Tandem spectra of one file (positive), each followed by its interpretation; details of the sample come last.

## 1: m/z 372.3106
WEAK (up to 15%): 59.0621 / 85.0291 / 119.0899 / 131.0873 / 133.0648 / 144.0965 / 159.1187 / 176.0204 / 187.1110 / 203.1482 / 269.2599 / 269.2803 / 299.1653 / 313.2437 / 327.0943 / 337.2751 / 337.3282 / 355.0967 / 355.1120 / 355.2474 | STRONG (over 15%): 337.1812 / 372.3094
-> Precursor loses H2O + NH3 to 337.2751. The ion is C21H42NO4+. A better scan would help confirm this. It comes off at 67 s.

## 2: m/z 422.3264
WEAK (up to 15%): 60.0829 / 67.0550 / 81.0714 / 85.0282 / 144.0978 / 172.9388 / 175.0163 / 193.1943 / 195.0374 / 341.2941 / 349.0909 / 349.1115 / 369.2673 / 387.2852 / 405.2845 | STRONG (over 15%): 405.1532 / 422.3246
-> Fragments with one fitting formula: 85.0282 C4H5O2+, 67.0550 C5H7+. No confident formula. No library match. It comes off at 67 s.

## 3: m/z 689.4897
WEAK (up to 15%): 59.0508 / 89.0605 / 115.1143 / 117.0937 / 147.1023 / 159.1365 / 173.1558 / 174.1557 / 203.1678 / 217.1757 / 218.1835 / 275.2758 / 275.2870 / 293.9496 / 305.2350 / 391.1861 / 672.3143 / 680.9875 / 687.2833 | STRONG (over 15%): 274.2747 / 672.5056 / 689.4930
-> Fragments with one fitting formula: 147.1023 C7H15O3+, 89.0605 C4H9O2+. Often a marker: 89.0605 (polyethylene glycol unit); isomers are possible. No confident formula. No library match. It comes off at 68 s.

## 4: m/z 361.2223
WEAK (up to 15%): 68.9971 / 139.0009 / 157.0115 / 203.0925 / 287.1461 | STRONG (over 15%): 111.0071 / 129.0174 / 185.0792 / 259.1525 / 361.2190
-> Ion formula probably C18H33O7+. Another ion of the same compound would help confirm this. Confidence 0.59. It comes off at 70 s.

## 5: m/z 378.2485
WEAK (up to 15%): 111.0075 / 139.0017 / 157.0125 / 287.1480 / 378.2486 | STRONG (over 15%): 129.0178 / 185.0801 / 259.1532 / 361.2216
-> Precursor loses NH3 to 361.2216. Likely Tributyl citrate, CCCCOC(=O)CC(O)(CC(=O)OCCCC)C(=O)OCCCC (C18H32O7, [M+NH4]+). Confidence 0.72. It comes off at 70 s.
Possible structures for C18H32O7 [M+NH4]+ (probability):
Tributyl citrate, CCCCOC(=O)CC(O)(CC(=O)OCCCC)C(=O)OCCCC 72%
dibutyl 2-(1-butylperoxyethenyl)-2-hydroxybutanedioate, C=C(OOCCCC)C(O)(CC(=O)OCCCC)C(=O)OCCCC 8%
tris(2-methylpropyl) 2-hydroxypropane-1,2,3-tricarboxylate, CC(C)COC(=O)CC(O)(CC(=O)OCC(C)C)C(=O)OCC(C)C 7%
CCCCOC(=O)CC(O)(CC(=O)OCC(C)C)C(=O)OCCCC 4%
tributyl 1-hydroxypropane-1,2,3-tricarboxylate, CCCCOC(=O)CC(C(=O)OCCCC)C(O)C(=O)OCCCC 3%
something else 6%

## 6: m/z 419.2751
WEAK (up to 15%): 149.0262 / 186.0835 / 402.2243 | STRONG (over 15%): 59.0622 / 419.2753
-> Ion formula probably C20H39N2O7+. Another ion of the same compound would help confirm this. It comes off at 72 s.

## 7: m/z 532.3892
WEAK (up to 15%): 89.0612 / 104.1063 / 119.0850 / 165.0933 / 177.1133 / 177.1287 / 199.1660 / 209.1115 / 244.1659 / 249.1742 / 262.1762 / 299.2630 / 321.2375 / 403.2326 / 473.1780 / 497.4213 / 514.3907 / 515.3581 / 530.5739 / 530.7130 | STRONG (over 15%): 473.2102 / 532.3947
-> Fragments with one fitting formula: 119.0850 C9H11+, 104.1063 C5H14NO+. Often a marker: 104.1063 (choline); isomers are possible. No confident formula. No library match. It comes off at 74 s.

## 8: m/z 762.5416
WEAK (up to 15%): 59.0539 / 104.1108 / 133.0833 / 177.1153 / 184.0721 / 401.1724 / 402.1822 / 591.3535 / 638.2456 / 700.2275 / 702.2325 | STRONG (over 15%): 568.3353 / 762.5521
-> Ion formula probably C44H77NO7P+. It comes off at 76 s.

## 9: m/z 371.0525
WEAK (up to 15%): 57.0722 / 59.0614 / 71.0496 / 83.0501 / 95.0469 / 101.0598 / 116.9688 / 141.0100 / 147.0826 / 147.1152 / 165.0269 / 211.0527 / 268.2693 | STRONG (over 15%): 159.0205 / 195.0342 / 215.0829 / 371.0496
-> Fragments with one fitting formula: 83.0501 C5H7O+, 71.0496 C4H7O+, 59.0614 C2H7N2+. No confident formula. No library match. It comes off at 77 s.

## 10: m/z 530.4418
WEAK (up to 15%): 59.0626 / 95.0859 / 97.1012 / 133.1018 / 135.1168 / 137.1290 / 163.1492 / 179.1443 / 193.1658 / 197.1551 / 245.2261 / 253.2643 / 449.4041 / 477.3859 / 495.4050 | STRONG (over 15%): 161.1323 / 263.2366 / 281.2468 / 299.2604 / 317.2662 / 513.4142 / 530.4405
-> Peaks explained: 513.4142 C30H57O6+, 281.2468 C18H33O2+, 263.2366 C18H31O+, 161.1323 C12H17+. Likely formula C30H56O6 ([M+NH4]+, ion C30H60NO6+). Confidence 0.83. It comes off at 78 s.

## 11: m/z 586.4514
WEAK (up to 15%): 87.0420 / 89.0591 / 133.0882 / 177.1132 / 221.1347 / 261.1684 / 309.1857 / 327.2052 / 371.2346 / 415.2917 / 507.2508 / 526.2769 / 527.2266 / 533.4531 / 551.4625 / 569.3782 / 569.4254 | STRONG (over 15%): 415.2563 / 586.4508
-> Precursor loses NH3 to 569.4254. The ion is C29H64NO10+. Likely class: Organooxygen compounds. A better scan would help confirm this. Confidence 0.93. It comes off at 80 s.

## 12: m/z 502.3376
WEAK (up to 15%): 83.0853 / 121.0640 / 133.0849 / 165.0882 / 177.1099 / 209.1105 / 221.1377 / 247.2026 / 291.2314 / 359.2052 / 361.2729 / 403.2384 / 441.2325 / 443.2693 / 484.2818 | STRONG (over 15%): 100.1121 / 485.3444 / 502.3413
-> Fragments with one fitting formula: 100.1121 C6H14N+, 83.0853 C6H11+. No confident formula. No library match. It comes off at 92 s.

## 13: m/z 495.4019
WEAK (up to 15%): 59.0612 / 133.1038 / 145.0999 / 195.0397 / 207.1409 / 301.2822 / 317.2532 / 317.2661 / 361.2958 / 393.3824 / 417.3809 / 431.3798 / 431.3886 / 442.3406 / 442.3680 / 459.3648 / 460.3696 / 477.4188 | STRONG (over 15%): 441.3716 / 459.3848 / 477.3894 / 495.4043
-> Precursor loses 3 H2O to 441.3716, CH2O2 + H2O to 431.3886. Fragment formulas: 459.3848 C30H51O3+, 441.3716 C30H49O2+, 431.3886 C29H51O2+, 361.2958 C20H41O5+. Ion formula probably C30H55O5+. It comes off at 116 s.

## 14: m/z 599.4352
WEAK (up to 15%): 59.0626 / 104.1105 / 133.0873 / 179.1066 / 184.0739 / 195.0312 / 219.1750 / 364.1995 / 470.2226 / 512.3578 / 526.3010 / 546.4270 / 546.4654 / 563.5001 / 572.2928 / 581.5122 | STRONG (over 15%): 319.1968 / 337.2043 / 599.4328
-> Ion formula probably C30H63O11+. This spectrum alone may not be enough to confirm it. It comes off at 121 s.

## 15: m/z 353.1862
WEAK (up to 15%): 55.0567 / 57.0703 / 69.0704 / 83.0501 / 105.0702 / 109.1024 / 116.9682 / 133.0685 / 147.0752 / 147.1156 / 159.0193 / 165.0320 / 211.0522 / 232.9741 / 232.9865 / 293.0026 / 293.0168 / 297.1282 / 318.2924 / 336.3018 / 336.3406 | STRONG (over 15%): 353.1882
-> Fragments with one fitting formula: 105.0702 C8H9+, 83.0501 C5H7O+, 69.0704 C5H9+. No confident formula. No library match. It comes off at 125 s.

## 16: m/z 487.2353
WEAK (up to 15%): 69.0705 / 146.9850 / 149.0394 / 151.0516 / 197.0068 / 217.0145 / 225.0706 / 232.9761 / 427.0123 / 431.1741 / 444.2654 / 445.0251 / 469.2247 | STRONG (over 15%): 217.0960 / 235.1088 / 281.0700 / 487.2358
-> Precursor loses H2O to 469.2247, C4H8 to 431.1741. Fragments with one fitting formula: 69.0705 C5H9+. No confident formula. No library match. It comes off at 135 s.

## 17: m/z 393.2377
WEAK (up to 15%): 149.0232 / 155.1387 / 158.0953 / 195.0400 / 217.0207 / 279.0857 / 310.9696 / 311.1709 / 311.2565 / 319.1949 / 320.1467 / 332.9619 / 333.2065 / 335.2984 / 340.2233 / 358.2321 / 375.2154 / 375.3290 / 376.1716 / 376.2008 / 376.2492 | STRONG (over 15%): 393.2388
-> Ion formula probably C21H38KO4+. Another ion of the same compound would help confirm this. It comes off at 143 s.

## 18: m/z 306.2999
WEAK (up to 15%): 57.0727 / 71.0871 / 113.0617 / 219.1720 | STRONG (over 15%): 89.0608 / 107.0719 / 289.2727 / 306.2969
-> Ion formula probably C17H40NO3+. Another ion of the same compound would help confirm this. It comes off at 145 s.

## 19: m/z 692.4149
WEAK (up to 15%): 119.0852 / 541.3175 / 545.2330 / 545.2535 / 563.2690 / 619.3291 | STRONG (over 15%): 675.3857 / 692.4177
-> Fragments with one fitting formula: 119.0852 C9H11+. No confident formula. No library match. It comes off at 161 s.

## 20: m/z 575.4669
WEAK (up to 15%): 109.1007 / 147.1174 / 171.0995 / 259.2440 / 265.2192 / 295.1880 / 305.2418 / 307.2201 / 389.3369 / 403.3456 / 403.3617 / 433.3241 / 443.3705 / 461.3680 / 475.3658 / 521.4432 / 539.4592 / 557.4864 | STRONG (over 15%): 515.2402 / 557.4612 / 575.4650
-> Ion formula probably C36H63O5+. A better scan would help confirm this. It comes off at 163 s.

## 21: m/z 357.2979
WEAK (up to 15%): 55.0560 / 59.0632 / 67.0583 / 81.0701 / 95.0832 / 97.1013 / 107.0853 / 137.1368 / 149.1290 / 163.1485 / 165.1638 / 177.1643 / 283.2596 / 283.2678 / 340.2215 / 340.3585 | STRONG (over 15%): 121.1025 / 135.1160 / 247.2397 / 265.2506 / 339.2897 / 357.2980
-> Precursor loses H2O to 339.2897. The ion is C21H41O4+. A better scan would help confirm this. It comes off at 179 s.

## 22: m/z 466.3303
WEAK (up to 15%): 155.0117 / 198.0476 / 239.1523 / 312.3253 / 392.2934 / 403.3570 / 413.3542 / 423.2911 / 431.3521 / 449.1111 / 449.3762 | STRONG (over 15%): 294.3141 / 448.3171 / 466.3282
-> Fragment formulas: 448.3171 C23H47NO5P+, 392.2934 C20H43NO4P+, 312.3253 C20H42NO+, 294.3141 C20H40N+. Likely the lipid LPE O-18:1 (C23H48NO6P, [M+H]+). Confidence 0.88. It comes off at 180 s.

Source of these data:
Source: Homo sapiens
Study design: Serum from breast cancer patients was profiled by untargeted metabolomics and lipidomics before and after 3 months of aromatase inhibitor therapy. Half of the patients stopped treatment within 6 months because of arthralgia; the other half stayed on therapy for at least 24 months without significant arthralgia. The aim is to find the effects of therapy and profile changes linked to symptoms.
Treatment: aromatase inhibitor therapy
Time: 3 months
Method: positive mode
Material: serum
Clinical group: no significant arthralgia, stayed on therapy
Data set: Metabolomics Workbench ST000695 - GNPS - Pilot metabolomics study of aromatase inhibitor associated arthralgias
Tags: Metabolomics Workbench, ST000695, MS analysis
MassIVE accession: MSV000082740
